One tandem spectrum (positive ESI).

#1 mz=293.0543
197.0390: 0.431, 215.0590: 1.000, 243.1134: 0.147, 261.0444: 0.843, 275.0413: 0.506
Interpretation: Reads as inorganic or metal-containing ion. A better scan would help confirm this. It comes off at 2.5 min.

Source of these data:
Organism or sample type: Homo sapiens
Acquired on: LTQ Velos ETD
Sample metadata: material: blood plasma; method: LC-MS/MS lipidomics positive mode; clinical group: undiagnosed disease network participant (proband or relative)
Project: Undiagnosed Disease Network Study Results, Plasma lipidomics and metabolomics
